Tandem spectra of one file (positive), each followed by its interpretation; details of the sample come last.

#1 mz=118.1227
59.0731	100
58.0653	65 C3H8N+ loss of C3H8O
44.0500	52 C2H6N+ loss of C4H10O
72.0811	48 C4H10N+ loss of C2H6O
100.1121	27 C6H14N+ loss of H2O
45.0341	26 C2H5O+ loss of C4H11N
118.1224	14 C6H16NO+ precursor
74.0969	13 C4H12N+ loss of C2H4O
46.0653	4
Identity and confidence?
[M+H]+ of C6H15NO, probably N,N-Diethylethanolamine, CCN(CC)CCO. Likely class: Organonitrogen compounds. tR 48.7 min.
Possible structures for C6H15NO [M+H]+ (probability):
- 80% N,N-Diethylethanolamine, CCN(CC)CCO
- 20% something else

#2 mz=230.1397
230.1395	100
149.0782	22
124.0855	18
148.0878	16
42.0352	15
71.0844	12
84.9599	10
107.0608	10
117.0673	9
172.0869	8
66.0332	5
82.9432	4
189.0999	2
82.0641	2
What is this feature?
The ion is C12H16N5+. A better scan would help confirm this. tR 48.7 min.

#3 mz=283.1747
89.0596	100 C4H9O2+
45.0342	76 C2H5O+
90.0619	18
72.0816	13
109.0148	10
253.1300	8
238.1905	4
What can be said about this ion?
Tentatively Hexaethylene glycol, OCCOCCOCCOCCOCCOCCO (C12H26O7, [M+H]+). tR 48.9 min.
Possible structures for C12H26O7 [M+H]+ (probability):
- 61% Hexaethylene glycol, OCCOCCOCCOCCOCCOCCO
- 39% something else

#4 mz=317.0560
317.0551	100 C13H12F3N2O2S+ precursor
271.0499	82 C12H10F3N2S+ loss of CH2O2
213.0429	22
122.0717	10 C8H10O+•
106.0848	9
243.0503	8
299.0434	8
255.0558	6
257.0270	6
169.0509	6
227.0574	4
205.1204	4
252.0930	2
229.0349	2
259.0635	2
Which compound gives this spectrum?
Ion formula probably C13H12F3N2O2S+. A better scan would help confirm this. tR 48.9 min.
Possible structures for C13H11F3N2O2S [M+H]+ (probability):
- 26% CC(C(=O)O)c1ccc(Nc2nc(C(F)(F)F)cs2)cc1
- 74% something else

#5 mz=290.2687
290.2678	100 C16H36NO3+ precursor
242.2460	59 C15H32NO+ loss of CH4O2
74.0610	25 C3H8NO+
168.1465	23
56.0512	21
157.0255	17
45.0349	13
57.0691	13 C4H9+
201.0173	13
55.0543	11 C4H7+
114.0543	9
44.0494	9 C2H6N+
88.0750	9 C4H10NO+
183.9755	8
96.9590	8
86.0611	6
122.0776	5
98.9763	5
114.9677	4
211.8740	4
272.2621	4
97.0618	3
116.0847	2
43.0568	1
114.0845	1
What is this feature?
Ion formula probably C16H36NO3+. tR 48.9 min.

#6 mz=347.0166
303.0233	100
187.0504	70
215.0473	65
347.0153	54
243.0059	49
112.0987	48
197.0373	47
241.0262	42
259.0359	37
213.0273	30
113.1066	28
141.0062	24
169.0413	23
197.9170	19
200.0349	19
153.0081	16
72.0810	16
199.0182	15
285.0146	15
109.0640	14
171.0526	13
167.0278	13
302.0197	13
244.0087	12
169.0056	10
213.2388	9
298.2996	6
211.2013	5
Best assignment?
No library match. No confident formula. Small ions: 113.1066 C6H13N2+, 72.0810 C4H10N+. tR 49.2 min.

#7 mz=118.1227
59.0734	100
58.0657	83 C3H8N+ loss of C3H8O
44.0499	51 C2H6N+ loss of C4H10O
72.0810	47 C4H10N+ loss of C2H6O
100.1118	28 C6H14N+ loss of H2O
118.1224	22 C6H16NO+ precursor
45.0339	21 C2H5O+ loss of C4H11N
74.0966	14 C4H12N+ loss of C2H4O
46.0652	6 C2H8N+ loss of C4H8O
86.0942	2
What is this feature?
[M+H]+ of C6H15NO, probably N,N-Diethylethanolamine, CCN(CC)CCO. Likely class: Organonitrogen compounds. tR 49.2 min.
Possible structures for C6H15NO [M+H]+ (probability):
- 80% N,N-Diethylethanolamine, CCN(CC)CCO
- 20% something else

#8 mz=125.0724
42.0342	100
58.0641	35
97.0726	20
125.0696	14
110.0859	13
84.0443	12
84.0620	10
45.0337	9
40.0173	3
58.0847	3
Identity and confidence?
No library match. No confident formula. Small ions: 84.0443 C4H6NO+, 45.0337 C2H5O+, 42.0342 C2H4N+. tR 49.3 min.

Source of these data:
Species: Homo sapiens
MS platform: 6545 Q-TOF LC/MS
Dose: 8 uL injection
Study: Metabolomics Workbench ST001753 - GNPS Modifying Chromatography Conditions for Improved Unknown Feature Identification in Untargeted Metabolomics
